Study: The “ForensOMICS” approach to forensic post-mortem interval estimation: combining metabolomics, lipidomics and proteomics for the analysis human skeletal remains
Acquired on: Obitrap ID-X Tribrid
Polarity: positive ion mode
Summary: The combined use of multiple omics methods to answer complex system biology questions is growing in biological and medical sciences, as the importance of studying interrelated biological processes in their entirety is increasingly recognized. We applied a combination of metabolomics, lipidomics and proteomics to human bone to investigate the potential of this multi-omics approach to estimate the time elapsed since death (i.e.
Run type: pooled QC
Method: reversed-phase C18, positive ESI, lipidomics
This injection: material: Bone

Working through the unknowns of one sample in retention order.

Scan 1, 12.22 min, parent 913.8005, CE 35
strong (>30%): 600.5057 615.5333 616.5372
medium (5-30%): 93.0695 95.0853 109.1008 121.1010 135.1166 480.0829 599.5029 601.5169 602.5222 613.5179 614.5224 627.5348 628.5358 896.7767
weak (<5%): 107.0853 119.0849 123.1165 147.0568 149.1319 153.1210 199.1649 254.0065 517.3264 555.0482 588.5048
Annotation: The ion is C58H106NO6+. The selected precursor is its M+1 isotope peak.

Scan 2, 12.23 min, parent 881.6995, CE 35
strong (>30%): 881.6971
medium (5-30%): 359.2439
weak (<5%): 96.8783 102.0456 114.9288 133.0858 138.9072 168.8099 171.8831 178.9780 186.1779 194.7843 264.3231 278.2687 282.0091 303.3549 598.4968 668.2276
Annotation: The ion is C54H98KO6+. This ion alone may not settle the call.

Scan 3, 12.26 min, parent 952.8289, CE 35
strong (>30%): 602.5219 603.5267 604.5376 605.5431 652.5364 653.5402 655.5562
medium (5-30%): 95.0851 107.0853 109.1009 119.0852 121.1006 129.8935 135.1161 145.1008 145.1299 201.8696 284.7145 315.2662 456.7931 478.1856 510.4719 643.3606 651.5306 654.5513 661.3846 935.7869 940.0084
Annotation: The ion is C61H110NO6+.

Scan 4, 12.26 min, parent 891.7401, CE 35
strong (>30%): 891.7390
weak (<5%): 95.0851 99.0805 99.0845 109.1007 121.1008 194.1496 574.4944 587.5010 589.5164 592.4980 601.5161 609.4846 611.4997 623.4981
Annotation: Ion formula probably C56H100NaO6+.
Annotated peaks: 891.7390 = C56H100NaO6+ precursor | 623.4981 = C39H68NaO4+ | 574.4944 = C37H66O4+• | 121.1008 = C9H13+ | 109.1007 = C8H13+ | 99.0805 = C6H11O+ | 95.0851 = C7H11+

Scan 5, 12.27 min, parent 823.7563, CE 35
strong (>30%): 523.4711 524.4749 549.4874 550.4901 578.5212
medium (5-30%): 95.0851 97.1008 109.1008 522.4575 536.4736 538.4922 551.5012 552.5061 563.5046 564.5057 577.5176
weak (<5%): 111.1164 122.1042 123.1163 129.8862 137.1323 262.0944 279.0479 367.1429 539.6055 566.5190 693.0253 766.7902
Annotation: The ion is C51H100NO6+. The selected precursor is its M+1 isotope peak.

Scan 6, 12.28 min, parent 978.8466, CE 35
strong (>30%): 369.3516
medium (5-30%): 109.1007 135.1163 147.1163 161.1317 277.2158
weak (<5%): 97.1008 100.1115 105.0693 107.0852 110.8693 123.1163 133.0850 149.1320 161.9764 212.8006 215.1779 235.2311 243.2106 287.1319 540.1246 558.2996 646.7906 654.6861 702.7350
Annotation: Ion C63H112NO6+, likely [M+NH4]+ of C63H108O6; structure open. Estimated probability 0.77.
Annotated peaks: 369.3516 = C27H45+ | 277.2158 = C18H29O2+ | 215.1779 = C16H23+ | 161.1317 = C12H17+ | 147.1163 = C11H15+ | 135.1163 = C10H15+ | 109.1007 = C8H13+

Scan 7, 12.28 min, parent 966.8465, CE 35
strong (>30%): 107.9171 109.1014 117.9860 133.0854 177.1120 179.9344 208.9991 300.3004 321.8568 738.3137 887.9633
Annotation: Ion formula probably C62H112NO6+.

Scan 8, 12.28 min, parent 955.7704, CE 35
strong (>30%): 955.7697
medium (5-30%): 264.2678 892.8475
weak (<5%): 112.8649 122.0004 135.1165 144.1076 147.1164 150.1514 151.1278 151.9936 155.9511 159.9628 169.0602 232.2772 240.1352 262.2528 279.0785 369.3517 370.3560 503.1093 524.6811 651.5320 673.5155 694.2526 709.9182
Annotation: Ion formula probably C61H104NaO6+. A better scan would help confirm this. The spectrum may be mixed.

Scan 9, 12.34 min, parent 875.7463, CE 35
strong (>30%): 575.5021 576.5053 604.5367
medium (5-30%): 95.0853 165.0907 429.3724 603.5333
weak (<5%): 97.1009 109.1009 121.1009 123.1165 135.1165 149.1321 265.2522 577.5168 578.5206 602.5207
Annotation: Fragments with one fitting formula: 165.0907 C10H13O2+, 95.0853 C7H11+. Formula: undetermined. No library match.

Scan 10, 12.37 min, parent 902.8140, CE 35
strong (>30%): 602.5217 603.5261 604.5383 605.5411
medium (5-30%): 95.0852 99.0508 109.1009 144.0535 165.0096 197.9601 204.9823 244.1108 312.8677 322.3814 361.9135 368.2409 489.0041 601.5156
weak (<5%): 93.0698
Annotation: The ion is C57H108NO6+. A better scan would help confirm this.

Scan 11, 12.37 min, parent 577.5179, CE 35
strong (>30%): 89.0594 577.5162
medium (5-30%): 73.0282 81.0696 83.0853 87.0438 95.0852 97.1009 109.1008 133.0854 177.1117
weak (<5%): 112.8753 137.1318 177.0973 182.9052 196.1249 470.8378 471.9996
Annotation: Ion C37H69O4+, likely [M+H-H2O]+ of C37H70O5; structure open. Likely class: Glycerolipids. Estimated probability 0.72.
Annotated peaks: 577.5162 = C37H69O4+ precursor | 196.1249 = C15H16+• | 137.1318 = C10H17+ | 109.1008 = C8H13+ | 97.1009 = C7H13+ | 95.0852 = C7H11+ | 87.0438 = C4H7O2+ | 83.0853 = C6H11+ | 81.0696 = C6H9+ | 73.0282 = C3H5O2+

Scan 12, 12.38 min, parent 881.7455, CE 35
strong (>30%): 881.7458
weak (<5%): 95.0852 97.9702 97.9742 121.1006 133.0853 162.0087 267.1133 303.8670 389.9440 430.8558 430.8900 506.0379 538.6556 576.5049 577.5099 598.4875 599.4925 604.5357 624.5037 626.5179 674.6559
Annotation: Ion formula probably C55H100NaO6+. The selected precursor is its M+2 isotope peak.

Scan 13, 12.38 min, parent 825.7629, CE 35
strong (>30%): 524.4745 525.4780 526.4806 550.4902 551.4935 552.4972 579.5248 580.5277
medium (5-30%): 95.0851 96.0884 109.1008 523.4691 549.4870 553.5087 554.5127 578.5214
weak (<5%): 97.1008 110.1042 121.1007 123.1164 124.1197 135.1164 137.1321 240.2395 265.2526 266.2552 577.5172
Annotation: The ion is C50H101N2O6+. This ion alone may not settle the call.

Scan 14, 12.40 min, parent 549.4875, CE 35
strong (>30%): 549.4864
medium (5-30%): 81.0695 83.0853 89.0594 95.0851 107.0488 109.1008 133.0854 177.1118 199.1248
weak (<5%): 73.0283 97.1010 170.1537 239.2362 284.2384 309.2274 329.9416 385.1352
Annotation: Fragments with one fitting formula: 170.1537 C10H20NO+, 133.0854 C6H13O3+, 109.1008 C8H13+, 107.0488 C7H7O+, 97.1010 C7H13+, 95.0851 C7H11+, 89.0594 C4H9O2+, 83.0853 C6H11+, 81.0695 C6H9+, 73.0283 C3H5O2+. Formula: undetermined. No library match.

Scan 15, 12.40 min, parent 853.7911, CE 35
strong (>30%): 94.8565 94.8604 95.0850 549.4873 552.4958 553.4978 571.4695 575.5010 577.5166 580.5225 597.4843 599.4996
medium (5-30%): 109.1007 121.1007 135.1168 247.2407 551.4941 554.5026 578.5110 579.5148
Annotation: Fragments with one fitting formula: 135.1168 C10H15+, 121.1007 C9H13+, 109.1007 C8H13+, 95.0850 C7H11+. Formula: undetermined. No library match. The spectrum may be mixed.

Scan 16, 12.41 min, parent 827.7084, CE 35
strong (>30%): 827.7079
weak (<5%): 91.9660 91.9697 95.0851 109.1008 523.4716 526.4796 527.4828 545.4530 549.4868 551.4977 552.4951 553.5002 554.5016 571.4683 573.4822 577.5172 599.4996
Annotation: Ion C51H96NaO6+, likely [M+Na]+ of C51H96O6; structure open. Likely class: Glycerolipids. Estimated probability 0.85.
Annotated peaks: 827.7079 = C51H96NaO6+ precursor | 599.4996 = C37H68NaO4+ | 577.5172 = C37H69O4+ | 573.4822 = C35H66NaO4+ | 571.4683 = C35H64NaO4+ | 551.4977 = C33H68NaO4+ | 549.4868 = C35H65O4+ | 523.4716 = C33H63O4+ | 109.1008 = C8H13+ | 95.0851 = C7H11+

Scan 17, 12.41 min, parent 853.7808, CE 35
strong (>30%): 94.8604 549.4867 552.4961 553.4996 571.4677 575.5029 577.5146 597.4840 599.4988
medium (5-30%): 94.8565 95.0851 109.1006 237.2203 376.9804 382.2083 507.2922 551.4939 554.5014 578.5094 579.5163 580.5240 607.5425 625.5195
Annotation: Fragments with one fitting formula: 109.1006 C8H13+, 95.0851 C7H11+. Formula: undetermined. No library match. The spectrum may be mixed.

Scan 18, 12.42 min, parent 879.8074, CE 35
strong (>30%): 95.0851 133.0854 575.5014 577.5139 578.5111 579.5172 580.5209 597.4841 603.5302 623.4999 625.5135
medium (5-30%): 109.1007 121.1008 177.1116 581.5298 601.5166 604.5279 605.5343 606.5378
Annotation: Ion formula probably C54H107N2O6+. This ion alone may not settle the call. Estimated probability 0.82. The spectrum may be mixed.
Annotated peaks: 625.5135 = C36H69N2O6+ | 605.5343 = C38H71NO4+• | 603.5302 = C34H71N2O6+ | 597.4841 = C34H65N2O6+ | 578.5111 = C36H68NO4+ | 577.5139 = C32H69N2O6+ | 121.1008 = C9H13+ | 109.1007 = C8H13+ | 95.0851 = C7H11+

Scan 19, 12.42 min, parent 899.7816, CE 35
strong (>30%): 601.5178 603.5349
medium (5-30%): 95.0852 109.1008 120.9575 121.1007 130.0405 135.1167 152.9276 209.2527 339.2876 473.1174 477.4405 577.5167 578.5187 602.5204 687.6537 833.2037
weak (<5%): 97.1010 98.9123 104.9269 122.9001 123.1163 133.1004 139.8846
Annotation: Fragments with one fitting formula: 135.1167 C10H15+, 121.1007 C9H13+, 109.1008 C8H13+, 95.0852 C7H11+. Formula: undetermined. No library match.
